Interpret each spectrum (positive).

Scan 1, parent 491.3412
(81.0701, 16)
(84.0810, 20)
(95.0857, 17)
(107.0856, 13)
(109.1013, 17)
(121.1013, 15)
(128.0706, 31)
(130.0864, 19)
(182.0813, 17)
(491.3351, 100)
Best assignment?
Small ions: 121.1013 C9H13+, 109.1013 C8H13+, 107.0856 C8H11+, 95.0857 C7H11+, 84.0810 C5H10N+, 81.0701 C6H9+. Elutes at 3.9 min.

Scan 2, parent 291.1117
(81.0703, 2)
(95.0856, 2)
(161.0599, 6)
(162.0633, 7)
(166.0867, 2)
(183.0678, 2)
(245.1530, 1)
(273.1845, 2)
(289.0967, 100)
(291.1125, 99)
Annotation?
Tentative formulas, best first: C18H15N2O2+, score 0.09. Elutes at 3.8 min.

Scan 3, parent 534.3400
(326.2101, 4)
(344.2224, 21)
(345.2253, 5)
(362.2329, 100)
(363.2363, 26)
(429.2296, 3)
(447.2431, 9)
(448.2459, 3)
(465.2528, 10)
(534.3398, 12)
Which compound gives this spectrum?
Tentative formulas, best first: C30H48NO7+, score 0.11. Elutes at 3.9 min.

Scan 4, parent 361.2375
(107.0855, 11) C8H11+
(121.1012, 14) C9H13+
(147.1169, 13) C11H15+
(175.1119, 12) C12H15O+
(251.1797, 12) C19H23+
(269.1898, 42) C19H25O+ (loss of C3H8O3)
(297.2208, 32) C21H29O+ (loss of CH2O2 + H2O)
(325.2161, 23) C22H29O2+ (loss of 2 H2O)
(343.2272, 32) C22H31O3+ (loss of H2O)
(361.2377, 100) C22H33O4+ precursor
What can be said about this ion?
C22H33O4+; most likely C22H32O4 as [M+H]+. No structure assigned. Likely class: Steroids and steroid derivatives. Elutes at 3.7 min.
Ranked candidates for C22H32O4 [M+H]+: CC(C(=O)O)C1CCC2C3CCC4CC5CCC4(C)C3(O5)C(=O)CC12C 0.09; CC(C(=O)O)C1CCC2C3CCC4CC(=O)CCC4(C)C3C(=O)CC12C 0.04; CC(C(=O)O)C1CCC2C3CC(=O)C4CC(=O)CCC4(C)C3CCC12C (in silico) 0.03; other 0.84

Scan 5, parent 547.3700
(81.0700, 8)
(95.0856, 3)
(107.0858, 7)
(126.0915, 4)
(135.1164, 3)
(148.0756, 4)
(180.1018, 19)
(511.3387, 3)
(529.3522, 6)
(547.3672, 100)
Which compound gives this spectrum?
Small ions: 135.1164 C10H15+, 107.0858 C8H11+, 95.0856 C7H11+, 81.0700 C6H9+. Elutes at 3.8 min.

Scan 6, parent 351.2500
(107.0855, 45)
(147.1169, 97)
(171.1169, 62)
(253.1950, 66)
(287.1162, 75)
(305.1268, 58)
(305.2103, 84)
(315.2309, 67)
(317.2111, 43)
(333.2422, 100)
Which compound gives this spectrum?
Tentative formulas, best first: C19H36NaO4+, score 0.15. Small ions: 147.1169 C11H15+, 107.0855 C8H11+. Elutes at 3.9 min.

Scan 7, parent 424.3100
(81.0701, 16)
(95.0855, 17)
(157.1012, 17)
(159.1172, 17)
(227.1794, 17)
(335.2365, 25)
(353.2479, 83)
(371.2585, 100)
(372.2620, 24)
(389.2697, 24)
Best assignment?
Small ions: 159.1172 C12H15+, 157.1012 C12H13+, 95.0855 C7H11+, 81.0701 C6H9+. Elutes at 3.8 min.

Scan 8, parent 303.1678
(109.1013, 4) C8H13+
(124.0759, 5) C7H10NO+
(148.0758, 6) C9H10NO+
(166.0865, 13) C9H12NO2+
(180.1020, 7) C10H14NO2+
(230.1413, 6)
(243.1494, 83) C15H19N2O+ (loss of C2H4O2)
(244.1527, 15)
(256.2144, 11)
(303.1694, 100) C17H23N2O3+ precursor
Annotation?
Tentatively CCC1=C(C)C(=O)NC1=Cc1[nH]c(C)c(CCC(=O)O)c1C or a related isomer (C17H22N2O3, [M+H]+). Likely class: Tetrapyrroles and derivatives. Elutes at 3.9 min.
Ranked candidates for C17H22N2O3 [M+H]+: CCC1=C(C)C(=O)NC1=Cc1[nH]c(C)c(CCC(=O)O)c1C 0.29; CCC1=C(CC)C(=Cc2[nH]cc(CCC(=O)O)c2C)NC1=O 0.05; CCC1=C(C)C(=O)NC1=Cc1cc(C)c(CCCC(=O)O)[nH]1 0.04; other 0.62

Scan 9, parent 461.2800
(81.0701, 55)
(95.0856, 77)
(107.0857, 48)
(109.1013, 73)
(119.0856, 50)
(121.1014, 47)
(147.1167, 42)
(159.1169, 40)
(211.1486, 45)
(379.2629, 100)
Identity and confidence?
Tentative formulas, best first: C29H37N2O3+, score 0.31. Small ions: 159.1169 C12H15+, 147.1167 C11H15+, 121.1014 C9H13+, 119.0856 C9H11+, 109.1013 C8H13+, 107.0857 C8H11+, 95.0856 C7H11+, 81.0701 C6H9+. Elutes at 4.0 min.

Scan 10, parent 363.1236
(99.0441, 2) C5H7O2+
(215.1432, 2) C15H19O+
(237.1642, 2)
(243.1379, 4)
(261.1483, 9) C16H21O3+
(283.1302, 19) C16H20NaO3+ (loss of CH4O2S)
(283.1685, 8) C17H24NaO2+ (loss of SO3)
(284.1338, 4)
(329.1746, 3)
(363.1239, 100) C17H24NaO5S+ precursor
Which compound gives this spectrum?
C17H24NaO5S+; most likely C17H24O5S as [M+Na]+. No structure assigned. Another ion of the same compound would help confirm this. Elutes at 3.8 min.

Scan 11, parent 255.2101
(56.9653, 8)
(81.0701, 11) C6H9+
(105.0699, 7) C8H9+
(145.1013, 9) C11H13+
(147.1169, 9) C11H15+
(159.1170, 17) C12H15+ (loss of C7H12)
(173.1327, 10) C13H17+ (loss of C6H10)
(180.0803, 9)
(188.0779, 9)
(255.2108, 100) C19H27+ precursor
Best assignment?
Composition C19H27+; not identified further. This scan alone may not settle the call. Elutes at 4.0 min.

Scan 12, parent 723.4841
(81.0701, 11) C6H9+
(135.1169, 8) C10H15+
(159.1169, 8) C12H15+
(161.1325, 6) C12H17+
(269.1897, 10) C19H25O+
(337.2524, 12)
(355.2635, 100) C24H35O2+
(356.2668, 23)
(373.2740, 44)
(374.2773, 10)
What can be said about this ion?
Ion formula probably C42H68NaO8+. Another ion of the same compound would help confirm this. Elutes at 3.8 min.

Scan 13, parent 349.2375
(121.1012, 60) C9H13+
(135.1169, 72) C10H15+
(147.1169, 57) C11H15+
(159.1170, 40) C12H15+
(173.1326, 41) C13H17+
(251.1795, 53) C19H23+ (loss of C2H10O4)
(255.2107, 100) C19H27+ (loss of C2H6O4)
(256.2140, 54)
(297.1843, 42) C20H25O2+ (loss of CH8O2)
(301.2156, 45) C20H29O2+ (loss of CH4O2)
Best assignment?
C21H33O4+; most likely C21H32O4 as [M+H]+. No structure assigned. Elutes at 3.8 min.

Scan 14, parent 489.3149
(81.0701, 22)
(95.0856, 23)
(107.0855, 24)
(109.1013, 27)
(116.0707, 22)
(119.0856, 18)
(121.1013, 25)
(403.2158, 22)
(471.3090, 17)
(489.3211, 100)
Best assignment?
Small ions: 121.1013 C9H13+, 119.0856 C9H11+, 116.0707 C5H10NO2+, 109.1013 C8H13+, 107.0855 C8H11+, 95.0856 C7H11+, 81.0701 C6H9+. Elutes at 3.9 min.

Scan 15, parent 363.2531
(159.1169, 15) C12H15+
(217.0864, 9)
(237.1638, 29)
(253.1950, 16) C19H25+
(283.1689, 100) C19H23O2+ (loss of C3H12O2)
(327.2317, 22) C22H31O2+ (loss of 2 H2O)
(329.1745, 40)
(345.1733, 10)
(345.2425, 38) C22H33O3+ (loss of H2O)
(346.2444, 11)
Identity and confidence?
C22H35O4+; most likely C22H34O4 as [M+H]+. No structure assigned. Likely class: Steroids and steroid derivatives. Elutes at 4.0 min.
Ranked candidates for C22H34O4 [M+H]+: CC1C(=O)OC2CC3C4CCC5CC(O)C(O)CC5(C)C4CCC3(C)C21 0.06; CC1C(=O)OC2CC3C4CC(O)C5CC(O)CCC5(C)C4CCC3(C)C21 0.04; CC(C(=O)O)C1CCC2C3CCC4CC(O)CCC4(C)C3C(=O)CC12C 0.03; other 0.87

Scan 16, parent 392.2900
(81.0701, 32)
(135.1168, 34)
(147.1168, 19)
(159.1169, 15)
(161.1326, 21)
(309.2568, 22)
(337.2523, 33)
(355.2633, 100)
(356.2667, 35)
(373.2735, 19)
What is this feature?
Small ions: 161.1326 C12H17+, 159.1169 C12H15+, 147.1168 C11H15+, 135.1168 C10H15+, 81.0701 C6H9+. Elutes at 3.8 min.

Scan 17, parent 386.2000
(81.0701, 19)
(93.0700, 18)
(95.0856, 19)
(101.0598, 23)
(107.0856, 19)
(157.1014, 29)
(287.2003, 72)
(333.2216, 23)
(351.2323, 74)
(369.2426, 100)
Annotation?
Small ions: 157.1014 C12H13+, 107.0856 C8H11+, 95.0856 C7H11+, 93.0700 C7H9+, 81.0701 C6H9+. Elutes at 3.8 min.

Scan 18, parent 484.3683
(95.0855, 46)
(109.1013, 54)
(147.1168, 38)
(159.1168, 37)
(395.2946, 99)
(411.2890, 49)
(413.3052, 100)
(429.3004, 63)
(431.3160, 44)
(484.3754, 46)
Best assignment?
Small ions: 159.1168 C12H15+, 147.1168 C11H15+, 109.1013 C8H13+, 95.0855 C7H11+. Elutes at 3.8 min.

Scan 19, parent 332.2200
(81.0701, 51) C6H9+
(95.0855, 57) C7H11+
(109.1012, 46) C8H13+
(147.1168, 76) C11H15+
(209.1326, 60)
(251.1793, 93) C19H23+ (loss of CH7NO3)
(269.1898, 46) C19H25O+ (loss of CH5NO2)
(297.1847, 78) C20H25O2+ (loss of H2O + NH3)
(297.2209, 56)
(315.2320, 100)
What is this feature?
Ion formula probably C20H30NO3+. Elutes at 3.9 min.

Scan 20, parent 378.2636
(95.0855, 8) C7H11+
(195.1167, 12) C15H15+
(251.1794, 37) C19H23+
(252.1826, 9)
(269.1897, 100) C19H25O+
(270.1929, 27)
(297.1842, 11) C20H25O2+ (loss of C2H11NO2)
(315.1953, 78) C20H27O3+ (loss of C2H9NO)
(316.1985, 23)
(337.1779, 8)
Best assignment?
C22H36NO4+; most likely C22H32O4 as [M+NH4]+. No structure assigned. Likely class: Prenol lipids. Elutes at 4.0 min.

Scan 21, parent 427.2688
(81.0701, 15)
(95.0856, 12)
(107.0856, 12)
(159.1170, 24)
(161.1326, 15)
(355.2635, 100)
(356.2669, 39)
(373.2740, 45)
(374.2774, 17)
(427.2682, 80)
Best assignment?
Ion formula probably C21H40NaO7+. Another ion of the same compound would help confirm this. Elutes at 3.7 min.

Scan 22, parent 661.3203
(148.0734, 17) C7H11NNaO+
(180.1017, 29) C10H14NO2+
(190.0471, 7)
(202.0838, 67) C10H13NNaO2+
(315.1673, 47)
(316.1713, 7)
(327.1650, 16)
(357.1422, 100)
(358.1443, 18)
(369.1418, 9)
Annotation?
Ion formula probably C34H46N4NaO8+. Likely class: Tetrapyrroles and derivatives. Elutes at 3.8 min.

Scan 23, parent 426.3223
(81.0712, 15)
(95.0868, 10)
(107.0856, 10) C8H11+
(133.1013, 10) C10H13+
(159.1170, 21) C12H15+
(161.1327, 17) C12H17+
(355.2635, 100) C24H35O2+ (loss of H9NO3)
(356.2670, 28)
(373.2740, 44) C24H37O3+ (loss of 2 H2O + NH3)
(374.2773, 14)
What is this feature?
Likely Muricholic acid, CC(CCC(=O)O)C1CCC2C3C(O)C(O)C4CC(O)CCC4(C)C3CCC12C (C24H40O5, [M+NH4]+). Likely class: Steroids and steroid derivatives. Elutes at 3.7 min.
Ranked candidates for C24H40O5 [M+NH4]+: Muricholic acid, CC(CCC(=O)O)C1CCC2C3C(O)C(O)C4CC(O)CCC4(C)C3CCC12C 0.72; CC(CCC(=O)O)C1CCC2C3C(O)CC4CC(O)CCC4(C)C3C(O)CC12C 0.05; other 0.23

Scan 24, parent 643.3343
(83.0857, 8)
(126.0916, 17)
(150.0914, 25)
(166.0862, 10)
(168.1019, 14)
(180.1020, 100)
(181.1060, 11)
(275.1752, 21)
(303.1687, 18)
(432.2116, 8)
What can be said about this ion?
Small ions: 83.0857 C6H11+. Elutes at 3.7 min.

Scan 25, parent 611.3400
(108.0808, 14) C7H10N+
(126.0913, 6) C7H12NO+
(150.0915, 33) C9H12NO+
(168.1020, 100) C9H14NO2+
(169.1057, 9)
(180.1020, 51) C10H14NO2+
(275.1750, 18) C16H23N2O2+
(293.1856, 53) C16H25N2O3+
(294.1887, 9)
(319.1653, 9) C17H23N2O4+
What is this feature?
Ion formula probably C33H47N4O7+. Likely class: Tetrapyrroles and derivatives. Elutes at 3.9 min.

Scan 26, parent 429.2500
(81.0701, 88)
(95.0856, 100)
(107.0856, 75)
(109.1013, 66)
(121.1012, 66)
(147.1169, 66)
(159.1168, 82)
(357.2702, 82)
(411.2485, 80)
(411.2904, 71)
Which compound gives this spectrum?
Small ions: 159.1168 C12H15+, 147.1169 C11H15+, 121.1012 C9H13+, 109.1013 C8H13+, 107.0856 C8H11+, 95.0856 C7H11+, 81.0701 C6H9+. Elutes at 3.8 min.

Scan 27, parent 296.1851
(99.0441, 8) C5H7O2+
(129.0698, 4)
(135.0804, 17) C9H11O+
(147.0804, 8) C10H11O+
(215.1433, 7) C15H19O+ (loss of CH7NO3)
(243.1380, 23) C16H19O2+ (loss of 2 H2O + NH3)
(244.1413, 4)
(249.1484, 4)
(261.1484, 100) C16H21O3+ (loss of H2O + NH3)
(262.1517, 20)
Annotation?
Ion formula probably C16H26NO4+. Elutes at 3.7 min.

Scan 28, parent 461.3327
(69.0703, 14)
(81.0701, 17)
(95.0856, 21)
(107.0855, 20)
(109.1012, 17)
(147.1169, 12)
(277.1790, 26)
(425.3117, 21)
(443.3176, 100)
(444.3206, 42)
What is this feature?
Neutral losses: 2 H2O to 425.3117. Small ions: 147.1169 C11H15+, 109.1012 C8H13+, 107.0855 C8H11+, 95.0856 C7H11+, 81.0701 C6H9+, 69.0703 C5H9+. Elutes at 3.8 min.

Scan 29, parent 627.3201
(126.0914, 18) C7H12NO+
(150.0915, 100) C9H12NO+
(166.0687, 24) C9H12NS+
(168.0479, 20) C8H10NOS+
(168.1020, 22) C9H14NO2+
(210.0585, 26) C10H12NO2S+
(275.1752, 79) C16H23N2O2+
(276.1785, 14)
(293.1855, 35) C16H25N2O3+
(335.1423, 21)
Annotation?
Ion formula probably C33H47N4O6S+. Elutes at 4.0 min.

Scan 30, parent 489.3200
(81.0701, 20) C6H9+
(93.0699, 15) C7H9+
(95.0856, 19) C7H11+
(105.0701, 11) C8H9+
(107.0857, 14) C8H11+
(109.1011, 16) C8H13+
(121.1012, 21) C9H13+
(133.1012, 12) C10H13+
(180.1022, 18)
(489.3199, 100) C27H46NaO6+ precursor
Annotation?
C27H46NaO6+; most likely C27H46O6 as [M+Na]+. No structure assigned. Elutes at 3.7 min.

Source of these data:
Source: Rattus norvegicus
Mass spectrometer: Q Exactive
Material: feces
Project: ONR RatStudy
